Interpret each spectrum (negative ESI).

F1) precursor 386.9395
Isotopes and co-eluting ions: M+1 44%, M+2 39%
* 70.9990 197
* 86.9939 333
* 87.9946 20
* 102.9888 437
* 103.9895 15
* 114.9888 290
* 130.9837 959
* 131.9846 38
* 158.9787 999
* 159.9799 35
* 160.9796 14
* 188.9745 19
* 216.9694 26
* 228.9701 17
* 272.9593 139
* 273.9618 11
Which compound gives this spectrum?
Likely inorganic or metal-containing ion. (p = 0.80). Observed at 0.4 min. CE 60.

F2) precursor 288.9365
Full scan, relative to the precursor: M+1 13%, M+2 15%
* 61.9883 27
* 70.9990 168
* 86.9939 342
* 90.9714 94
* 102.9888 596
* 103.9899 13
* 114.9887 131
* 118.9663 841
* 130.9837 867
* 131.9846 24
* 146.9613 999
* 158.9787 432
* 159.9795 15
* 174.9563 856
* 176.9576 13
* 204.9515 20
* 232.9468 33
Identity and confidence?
Likely inorganic or metal-containing ion. (p = 0.80). Observed at 0.4 min. CE 60.

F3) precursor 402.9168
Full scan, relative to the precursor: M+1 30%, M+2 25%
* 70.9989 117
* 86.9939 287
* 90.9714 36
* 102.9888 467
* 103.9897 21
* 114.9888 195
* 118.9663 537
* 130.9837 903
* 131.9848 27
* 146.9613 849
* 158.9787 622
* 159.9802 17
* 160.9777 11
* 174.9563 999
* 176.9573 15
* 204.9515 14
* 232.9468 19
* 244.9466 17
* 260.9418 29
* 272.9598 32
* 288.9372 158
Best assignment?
Likely inorganic or metal-containing ion. (p = 0.80). Observed at 0.4 min. CE 60.

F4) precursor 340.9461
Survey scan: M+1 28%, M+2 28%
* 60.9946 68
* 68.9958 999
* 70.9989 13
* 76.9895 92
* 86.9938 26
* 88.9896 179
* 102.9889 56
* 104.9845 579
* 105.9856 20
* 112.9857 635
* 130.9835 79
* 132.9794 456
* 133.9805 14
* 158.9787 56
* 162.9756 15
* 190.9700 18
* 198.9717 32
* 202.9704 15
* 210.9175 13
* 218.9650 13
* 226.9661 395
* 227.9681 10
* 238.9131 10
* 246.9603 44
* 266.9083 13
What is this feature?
Likely inorganic or metal-containing ion. (p = 0.80). Observed at 0.4 min. CE 60.

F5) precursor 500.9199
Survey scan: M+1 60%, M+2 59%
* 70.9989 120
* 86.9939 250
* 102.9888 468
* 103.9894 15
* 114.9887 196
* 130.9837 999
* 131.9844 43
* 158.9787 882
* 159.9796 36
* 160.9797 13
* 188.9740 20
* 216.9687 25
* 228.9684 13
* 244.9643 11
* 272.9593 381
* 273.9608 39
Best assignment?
Likely inorganic or metal-containing ion. (p = 0.80). Observed at 0.4 min. CE 60.

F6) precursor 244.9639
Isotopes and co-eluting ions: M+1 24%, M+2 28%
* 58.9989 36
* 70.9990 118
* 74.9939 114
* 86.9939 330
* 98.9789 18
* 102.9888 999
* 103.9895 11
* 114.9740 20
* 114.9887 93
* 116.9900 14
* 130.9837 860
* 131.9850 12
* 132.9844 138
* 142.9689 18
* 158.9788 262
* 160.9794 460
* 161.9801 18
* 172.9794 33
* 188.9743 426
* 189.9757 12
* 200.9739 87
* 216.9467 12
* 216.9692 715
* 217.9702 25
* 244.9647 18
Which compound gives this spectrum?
Likely inorganic or metal-containing ion. (p = 0.80). Observed at 0.4 min. CE 60.

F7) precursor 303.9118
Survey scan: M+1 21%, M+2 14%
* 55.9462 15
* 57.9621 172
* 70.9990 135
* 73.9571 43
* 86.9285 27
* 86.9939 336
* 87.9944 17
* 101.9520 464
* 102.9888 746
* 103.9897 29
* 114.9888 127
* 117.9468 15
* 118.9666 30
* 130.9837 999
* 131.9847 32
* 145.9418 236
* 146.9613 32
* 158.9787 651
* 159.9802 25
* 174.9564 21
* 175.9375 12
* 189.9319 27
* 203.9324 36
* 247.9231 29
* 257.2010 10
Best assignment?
Likely inorganic or metal-containing ion. (p = 0.80). Observed at 0.5 min. CE 60.

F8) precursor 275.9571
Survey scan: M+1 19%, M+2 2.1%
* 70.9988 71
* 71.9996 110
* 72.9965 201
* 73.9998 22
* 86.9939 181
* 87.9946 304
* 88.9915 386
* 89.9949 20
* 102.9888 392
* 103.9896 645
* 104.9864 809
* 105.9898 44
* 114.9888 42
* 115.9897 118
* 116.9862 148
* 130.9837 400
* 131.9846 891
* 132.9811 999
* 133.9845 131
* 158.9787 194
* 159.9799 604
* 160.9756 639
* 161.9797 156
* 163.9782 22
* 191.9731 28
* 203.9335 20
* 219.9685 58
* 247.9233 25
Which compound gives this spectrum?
Likely inorganic or metal-containing ion. (p = 0.80). Observed at 0.5 min. CE 60.

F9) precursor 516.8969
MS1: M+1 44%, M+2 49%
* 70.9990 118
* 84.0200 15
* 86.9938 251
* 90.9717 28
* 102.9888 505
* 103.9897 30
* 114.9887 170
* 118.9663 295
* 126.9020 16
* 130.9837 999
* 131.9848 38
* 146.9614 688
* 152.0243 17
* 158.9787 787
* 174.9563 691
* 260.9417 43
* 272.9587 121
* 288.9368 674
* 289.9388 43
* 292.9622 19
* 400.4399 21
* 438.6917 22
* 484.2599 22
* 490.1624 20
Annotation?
Likely inorganic or metal-containing ion. (p = 0.80). Observed at 0.5 min. CE 60.

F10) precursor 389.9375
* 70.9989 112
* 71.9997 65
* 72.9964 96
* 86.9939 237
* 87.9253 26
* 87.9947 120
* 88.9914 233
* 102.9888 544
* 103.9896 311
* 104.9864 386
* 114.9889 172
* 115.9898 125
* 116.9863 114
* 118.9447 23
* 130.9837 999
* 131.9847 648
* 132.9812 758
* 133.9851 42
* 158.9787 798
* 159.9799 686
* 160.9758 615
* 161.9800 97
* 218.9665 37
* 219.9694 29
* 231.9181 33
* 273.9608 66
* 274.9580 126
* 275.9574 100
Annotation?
Likely inorganic or metal-containing ion. (p = 0.80). Observed at 0.5 min. CE 60.

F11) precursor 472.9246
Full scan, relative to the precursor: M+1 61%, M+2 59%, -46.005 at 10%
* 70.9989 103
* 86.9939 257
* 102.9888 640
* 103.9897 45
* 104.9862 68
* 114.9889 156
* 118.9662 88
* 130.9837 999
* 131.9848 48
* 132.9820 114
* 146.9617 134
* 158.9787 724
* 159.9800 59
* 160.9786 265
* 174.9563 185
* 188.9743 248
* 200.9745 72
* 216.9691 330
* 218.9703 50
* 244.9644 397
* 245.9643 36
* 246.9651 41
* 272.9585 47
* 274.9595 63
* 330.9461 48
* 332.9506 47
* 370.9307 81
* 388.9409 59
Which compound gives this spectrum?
Likely inorganic or metal-containing ion. (p = 0.80). Observed at 0.5 min. CE 60.

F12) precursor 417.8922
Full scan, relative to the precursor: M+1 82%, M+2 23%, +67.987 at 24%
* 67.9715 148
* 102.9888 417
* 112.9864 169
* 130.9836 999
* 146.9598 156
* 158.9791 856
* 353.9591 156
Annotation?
Likely inorganic or metal-containing ion. (p = 0.65). Observed at 0.5 min. CE 60.

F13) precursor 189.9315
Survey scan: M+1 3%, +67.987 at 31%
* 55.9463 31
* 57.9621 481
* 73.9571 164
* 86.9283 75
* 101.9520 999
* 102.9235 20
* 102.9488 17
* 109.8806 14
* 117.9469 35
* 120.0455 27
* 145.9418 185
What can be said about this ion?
Likely inorganic or metal-containing ion. (p = 0.80). Observed at 0.5 min. CE 60.

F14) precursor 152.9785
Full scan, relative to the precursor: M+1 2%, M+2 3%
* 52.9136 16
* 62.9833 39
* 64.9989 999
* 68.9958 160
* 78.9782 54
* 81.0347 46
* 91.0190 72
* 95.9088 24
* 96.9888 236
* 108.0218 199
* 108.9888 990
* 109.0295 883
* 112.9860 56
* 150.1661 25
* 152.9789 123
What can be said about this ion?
Precursor loses CO2 to 108.9888. Observed at 0.5 min. CE 60.

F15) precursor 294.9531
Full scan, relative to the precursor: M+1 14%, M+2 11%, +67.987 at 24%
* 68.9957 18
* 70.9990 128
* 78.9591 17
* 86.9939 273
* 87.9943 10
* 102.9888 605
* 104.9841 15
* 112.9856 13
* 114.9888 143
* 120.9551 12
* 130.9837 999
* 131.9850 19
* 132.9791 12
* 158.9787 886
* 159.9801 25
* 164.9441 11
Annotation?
Likely inorganic or metal-containing ion. (p = 0.80). Observed at 0.5 min. CE 60.

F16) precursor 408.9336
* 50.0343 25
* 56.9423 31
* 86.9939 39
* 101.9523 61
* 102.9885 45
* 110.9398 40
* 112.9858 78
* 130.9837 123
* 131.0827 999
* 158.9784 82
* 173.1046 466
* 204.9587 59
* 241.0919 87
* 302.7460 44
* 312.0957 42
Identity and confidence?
Small ions: 173.1046 C6H13N4O2-, 131.0827 C5H11N2O2-. The spectrum may be mixed. Observed at 0.5 min. CE 60.

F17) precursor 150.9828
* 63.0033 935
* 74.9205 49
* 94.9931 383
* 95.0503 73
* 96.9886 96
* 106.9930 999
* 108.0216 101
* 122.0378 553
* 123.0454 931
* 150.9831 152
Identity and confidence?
Precursor loses CO2 to 106.9930. Observed at 0.5 min. CE 60.

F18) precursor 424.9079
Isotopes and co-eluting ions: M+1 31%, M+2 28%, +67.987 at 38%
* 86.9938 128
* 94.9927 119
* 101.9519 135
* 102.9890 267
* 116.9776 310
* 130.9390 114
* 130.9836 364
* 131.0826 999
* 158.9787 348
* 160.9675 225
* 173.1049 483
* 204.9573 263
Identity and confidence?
Small ions: 173.1049 C6H13N4O2-, 131.0826 C5H11N2O2-. Observed at 0.5 min. CE 60.

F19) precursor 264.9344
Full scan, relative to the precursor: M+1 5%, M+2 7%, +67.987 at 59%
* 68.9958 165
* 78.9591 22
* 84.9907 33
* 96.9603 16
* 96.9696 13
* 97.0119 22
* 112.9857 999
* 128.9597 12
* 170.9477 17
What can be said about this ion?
Likely inorganic or metal-containing ion. (p = 0.80). Observed at 0.5 min. CE 60.

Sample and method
Mass spectrometer: Thermo Q Exactive Orbitrap
Run details: method: negative mode; run type: pooled QC; chromatography: Reversed phase; ACQUITY UPLC BEH C18 (100 x 2.1mm,1.7um); material: Plant
Project: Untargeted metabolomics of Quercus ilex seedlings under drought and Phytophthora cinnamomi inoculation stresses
